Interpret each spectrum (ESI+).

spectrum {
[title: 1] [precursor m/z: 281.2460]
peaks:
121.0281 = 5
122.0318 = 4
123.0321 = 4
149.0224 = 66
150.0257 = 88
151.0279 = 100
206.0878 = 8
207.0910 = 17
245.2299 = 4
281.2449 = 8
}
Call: Best ion formula, uncertain: C18H33O2+. This spectrum alone may not be enough to confirm it. Much of the strong signal is not assigned to this ion. RT 171 s.

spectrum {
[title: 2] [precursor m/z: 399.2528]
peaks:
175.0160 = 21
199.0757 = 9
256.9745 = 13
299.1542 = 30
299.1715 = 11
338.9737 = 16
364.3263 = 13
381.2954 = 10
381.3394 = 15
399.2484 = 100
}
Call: Best ion formula, uncertain: C18H40O7P+. This spectrum alone may not be enough to confirm it. RT 172 s.

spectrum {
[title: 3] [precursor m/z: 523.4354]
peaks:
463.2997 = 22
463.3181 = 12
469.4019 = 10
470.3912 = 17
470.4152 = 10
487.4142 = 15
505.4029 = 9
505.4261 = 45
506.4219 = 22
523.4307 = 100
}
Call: Best ion formula, uncertain: C32H59O5+. RT 174 s.

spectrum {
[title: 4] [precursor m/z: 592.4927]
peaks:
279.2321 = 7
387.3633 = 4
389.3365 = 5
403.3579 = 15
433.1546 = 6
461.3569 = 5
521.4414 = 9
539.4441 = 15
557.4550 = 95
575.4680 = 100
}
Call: Losses from the precursor: H2O + NH3 to 557.4550. Ranked ion formulas (unconfirmed): C36H66NO5+ (score 0.88, explains 68%). Top candidate: [M+NH4]+ of C36H62O5. Under C36H66NO5+: main product ions: 575.4680 C36H63O5+, 557.4550 C36H61O4+, 539.4441 C36H59O3+, 403.3579 C27H47O2+, 387.3633 C27H47O+, 279.2321 C18H31O2+. RT 175 s.

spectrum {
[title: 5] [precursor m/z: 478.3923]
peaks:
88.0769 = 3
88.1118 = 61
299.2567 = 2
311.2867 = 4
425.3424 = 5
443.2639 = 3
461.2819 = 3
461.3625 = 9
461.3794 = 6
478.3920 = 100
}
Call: By mass alone: 88.1118 C5H14N+. Ranked ion formulas (unconfirmed): C26H56NO4S+ (score 0.28, explains 55%); C29H52NO4+ (score 0.27, explains 48%). RT 177 s.

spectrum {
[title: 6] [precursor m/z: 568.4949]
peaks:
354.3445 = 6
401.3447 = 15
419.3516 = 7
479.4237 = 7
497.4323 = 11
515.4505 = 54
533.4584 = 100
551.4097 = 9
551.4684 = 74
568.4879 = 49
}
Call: Best ion formula, uncertain: C34H66NO5+. (p = 0.58). RT 185 s.
Peak formulas, by exact mass: 479.4237 = C34H55O+ (loss of H11NO4) | 497.4323 = C34H57O2+ (loss of H9NO3) | 533.4584 = C34H61O4+ (loss of H2O + NH3) | 551.4684 = C34H63O5+ (loss of NH3) | 568.4879 = C34H66NO5+ (precursor)

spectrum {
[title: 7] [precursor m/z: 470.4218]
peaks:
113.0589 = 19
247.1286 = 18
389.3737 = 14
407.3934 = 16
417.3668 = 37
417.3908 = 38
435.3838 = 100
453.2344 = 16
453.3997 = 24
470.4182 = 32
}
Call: Ion formula C28H56NO4+; adduct and structure open. RT 208 s.

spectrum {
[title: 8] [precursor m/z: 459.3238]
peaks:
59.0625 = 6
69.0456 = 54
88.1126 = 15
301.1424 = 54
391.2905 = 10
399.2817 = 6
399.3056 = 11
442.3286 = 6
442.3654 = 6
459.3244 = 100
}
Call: By mass alone: 88.1126 C5H14N+, 69.0456 C3H5N2+. RT 235 s.

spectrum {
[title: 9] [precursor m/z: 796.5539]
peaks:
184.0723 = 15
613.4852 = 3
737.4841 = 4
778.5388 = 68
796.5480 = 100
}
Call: Ion C44H79NO9P+, likely [M+H]+ of C44H78NO9P; structure open. Likely class: Glycerophospholipids. (p = 0.81). RT 239 s.
Peak formulas, by exact mass: 184.0723 = C5H15NO4P+ | 778.5388 = C44H77NO8P+ (loss of H2O) | 796.5480 = C44H79NO9P+ (precursor)

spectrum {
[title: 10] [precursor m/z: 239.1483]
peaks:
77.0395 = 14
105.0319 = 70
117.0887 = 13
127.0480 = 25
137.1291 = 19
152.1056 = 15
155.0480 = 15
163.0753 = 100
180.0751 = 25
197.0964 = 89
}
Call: Losses from the precursor: C3H9N to 180.0751. RT 270 s.

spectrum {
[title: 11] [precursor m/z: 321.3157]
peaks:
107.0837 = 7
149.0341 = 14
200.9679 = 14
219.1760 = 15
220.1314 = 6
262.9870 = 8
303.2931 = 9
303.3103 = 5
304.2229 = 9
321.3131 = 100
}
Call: Ion formula C22H41O+; adduct and structure open. This scan alone may not settle the call. RT 270 s.

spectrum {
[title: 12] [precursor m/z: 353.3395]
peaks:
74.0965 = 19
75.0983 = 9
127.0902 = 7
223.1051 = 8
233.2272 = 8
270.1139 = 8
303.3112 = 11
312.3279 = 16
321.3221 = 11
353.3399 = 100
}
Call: By mass alone: 74.0965 C4H12N+. RT 275 s.

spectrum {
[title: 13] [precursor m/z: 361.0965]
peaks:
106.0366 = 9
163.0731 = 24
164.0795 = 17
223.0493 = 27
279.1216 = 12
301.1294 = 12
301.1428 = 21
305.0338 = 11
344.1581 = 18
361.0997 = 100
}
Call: Losses from the precursor: C4H8 to 305.0338. RT 278 s.

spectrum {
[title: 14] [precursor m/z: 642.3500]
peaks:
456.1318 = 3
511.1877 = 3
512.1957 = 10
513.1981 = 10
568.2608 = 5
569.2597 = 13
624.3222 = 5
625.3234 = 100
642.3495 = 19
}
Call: Losses from the precursor: NH3 to 625.3234. RT 285 s.

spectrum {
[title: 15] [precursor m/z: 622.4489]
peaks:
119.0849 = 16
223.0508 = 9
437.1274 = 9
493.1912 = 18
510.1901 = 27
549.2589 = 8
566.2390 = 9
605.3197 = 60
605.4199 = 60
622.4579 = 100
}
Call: Losses from the precursor: NH3 to 605.4199. By mass alone: 119.0849 C9H11+. RT 309 s.

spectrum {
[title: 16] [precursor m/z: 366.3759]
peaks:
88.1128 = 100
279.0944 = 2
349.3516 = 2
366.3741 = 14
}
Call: Tentatively N-pentylnonadec-9-enamide, CCCCCCCCCC=CCCCCCCCC(=O)NCCCCC or a related isomer (C24H47NO, [M+H]+). (p = 0.51). RT 318 s.
Peak formulas, by exact mass: 88.1128 = C5H14N+ | 366.3741 = C24H48NO+ (precursor)
Candidates for C24H47NO [M+H]+, with the chance of each: N-pentylnonadec-9-enamide, CCCCCCCCCC=CCCCCCCCC(=O)NCCCCC, p=16% | none of these, p=84%

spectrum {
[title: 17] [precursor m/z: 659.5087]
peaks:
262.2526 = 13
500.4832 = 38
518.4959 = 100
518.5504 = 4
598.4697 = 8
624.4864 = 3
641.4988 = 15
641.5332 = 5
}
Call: Tentatively the lipid PE-Cer 34:2;O2 (C36H71N2O6P, [M+H]+). (p = 0.51). RT 319 s.
Peak formulas, by exact mass: 262.2526 = C18H32N+ | 500.4832 = C34H62NO+ (loss of C2H10NO5P) | 641.4988 = C36H70N2O5P+ (loss of H2O)

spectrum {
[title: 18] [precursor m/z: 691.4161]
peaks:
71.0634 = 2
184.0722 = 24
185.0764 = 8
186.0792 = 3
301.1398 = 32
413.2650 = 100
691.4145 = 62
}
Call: Ion C40H60NaO8+, likely [M+Na]+ of C40H60O8; structure open. (p = 0.74). RT 319 s.
Peak formulas, by exact mass: 184.0722 = C9H12O4+• | 301.1398 = C16H22NaO4+ | 413.2650 = C24H38NaO4+ | 691.4145 = C40H60NaO8+ (precursor)

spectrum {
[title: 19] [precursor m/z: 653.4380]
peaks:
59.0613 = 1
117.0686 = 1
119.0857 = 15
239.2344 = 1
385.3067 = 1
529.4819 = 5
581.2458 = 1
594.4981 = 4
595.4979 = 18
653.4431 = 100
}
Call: Best ion formula, uncertain: C40H61O7+. This ion alone may not settle the call. RT 324 s.

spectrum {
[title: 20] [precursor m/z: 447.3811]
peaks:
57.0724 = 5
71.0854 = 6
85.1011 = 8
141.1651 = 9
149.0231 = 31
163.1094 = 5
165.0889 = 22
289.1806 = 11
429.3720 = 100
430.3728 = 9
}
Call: By mass alone: 85.1011 C6H13+, 71.0854 C5H11+. Ranked ion formulas (unconfirmed): C27H52NaO3+ (score 0.11, explains 64%). RT 326 s.

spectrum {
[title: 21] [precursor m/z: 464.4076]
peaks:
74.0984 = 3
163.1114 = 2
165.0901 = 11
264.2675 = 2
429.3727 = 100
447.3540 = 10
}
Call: Ion C29H54NO3+, likely [M+NH4]+ of C29H50O3; structure open. Likely class: Prenol lipids. (p = 0.86). RT 330 s.
Peak formulas, by exact mass: 165.0901 = C10H13O2+ | 429.3727 = C29H49O2+ (loss of H2O + NH3)
Candidates for C29H50O3 [M+NH4]+, with the chance of each: Tocopherylquinone, CC1=C(C)C(=O)C(CCC(C)(O)CCCC(C)CCCC(C)CCCC(C)C)=C(C)C1=O, p=30% | Cc1c(C)c2c(c(C)c1O)CCC(C)(CCCC(C)CCCC(C)CCCC(C)(C)O)O2, p=17% | Cc1c(O)c(C)c2c(c1CO)OC(C)(CCCC(C)CCCC(C)CCCC(C)C)CC2, p=16% | CCCCCCCCCCCCCCCCC(C)(O)CCC1=C(C)C(=O)C(C)=C(C)C1=O, p=8% | none of these, p=29%

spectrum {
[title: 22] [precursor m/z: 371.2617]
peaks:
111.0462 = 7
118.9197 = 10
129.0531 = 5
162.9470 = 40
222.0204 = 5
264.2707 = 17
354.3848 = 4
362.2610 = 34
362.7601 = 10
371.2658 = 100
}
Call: Not annotated. RT 346 s.

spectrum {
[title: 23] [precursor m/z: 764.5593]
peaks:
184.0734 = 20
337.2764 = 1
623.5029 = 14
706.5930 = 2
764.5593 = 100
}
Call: Best ion formula, uncertain: C44H79NO7P+. This ion alone may not settle the call. (p = 0.58). RT 359 s.
Peak formulas, by exact mass: 184.0734 = C5H15NO4P+ | 764.5593 = C44H79NO7P+ (precursor)

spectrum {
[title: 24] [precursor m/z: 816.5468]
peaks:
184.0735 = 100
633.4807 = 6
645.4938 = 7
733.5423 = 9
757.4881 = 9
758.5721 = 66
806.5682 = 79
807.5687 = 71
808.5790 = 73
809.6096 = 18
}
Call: Best ion formula, uncertain: C45H80NNaO8P+. This scan alone may not settle the call. RT 360 s.

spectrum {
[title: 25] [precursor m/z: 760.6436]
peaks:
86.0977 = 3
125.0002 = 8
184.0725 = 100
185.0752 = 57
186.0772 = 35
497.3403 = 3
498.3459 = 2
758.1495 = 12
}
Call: Lipid SM 38:1;O2 (C43H87N2O6P, [M+H]+); chains and positions are not fixed. What was isolated is the M+1 isotope of that ion. (p = 0.91). RT 369 s.

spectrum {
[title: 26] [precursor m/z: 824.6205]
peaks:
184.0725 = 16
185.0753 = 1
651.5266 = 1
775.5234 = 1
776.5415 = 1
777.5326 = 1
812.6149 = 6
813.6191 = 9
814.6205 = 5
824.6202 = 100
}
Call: Best ion formula, uncertain: C47H87NO8P+. (p = 0.87). RT 416 s.
Peak formulas, by exact mass: 184.0725 = C5H15NO4P+ | 824.6202 = C47H87NO8P+ (precursor)

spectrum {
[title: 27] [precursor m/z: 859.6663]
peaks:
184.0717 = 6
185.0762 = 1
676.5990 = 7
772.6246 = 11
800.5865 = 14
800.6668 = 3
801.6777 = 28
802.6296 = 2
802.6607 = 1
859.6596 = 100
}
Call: Best ion formula, uncertain: C49H93N2NaO6P+. This ion alone may not settle the call. (p = 0.74). RT 444 s.
Peak formulas, by exact mass: 800.5865 = C46H84NNaO6P+ (loss of C3H9N) | 800.6668 = C48H92NNaO4P+ (loss of CHNO2) | 859.6596 = C49H93N2NaO6P+ (precursor)

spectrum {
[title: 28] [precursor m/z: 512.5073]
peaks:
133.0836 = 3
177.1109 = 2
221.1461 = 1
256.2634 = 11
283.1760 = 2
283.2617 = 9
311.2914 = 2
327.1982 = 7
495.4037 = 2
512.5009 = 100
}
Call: Ion formula C32H66NO3+; adduct and structure open. This scan alone may not settle the call. (p = 0.92). RT 453 s.
Peak formulas, by exact mass: 256.2634 = C16H34NO+ | 283.2617 = C18H35O2+ | 512.5009 = C32H66NO3+ (precursor)

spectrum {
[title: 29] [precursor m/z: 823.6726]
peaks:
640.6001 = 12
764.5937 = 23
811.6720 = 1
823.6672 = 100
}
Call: Ion formula C46H93N2NaO6P+; adduct and structure open. Likely class: Sphingolipids. (p = 0.91). RT 468 s.
Peak formulas, by exact mass: 764.5937 = C43H84NNaO6P+ (loss of C3H9N) | 823.6672 = C46H93N2NaO6P+ (precursor)

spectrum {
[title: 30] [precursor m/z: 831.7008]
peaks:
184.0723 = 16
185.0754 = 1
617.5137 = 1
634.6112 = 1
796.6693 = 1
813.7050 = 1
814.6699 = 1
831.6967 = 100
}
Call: Ion C47H96N2O7P+, likely [M+H]+ of C47H95N2O7P; structure open. This scan alone may not settle the call. (p = 0.82). RT 476 s.
Peak formulas, by exact mass: 184.0723 = C5H15NO4P+ | 831.6967 = C47H96N2O7P+ (precursor)

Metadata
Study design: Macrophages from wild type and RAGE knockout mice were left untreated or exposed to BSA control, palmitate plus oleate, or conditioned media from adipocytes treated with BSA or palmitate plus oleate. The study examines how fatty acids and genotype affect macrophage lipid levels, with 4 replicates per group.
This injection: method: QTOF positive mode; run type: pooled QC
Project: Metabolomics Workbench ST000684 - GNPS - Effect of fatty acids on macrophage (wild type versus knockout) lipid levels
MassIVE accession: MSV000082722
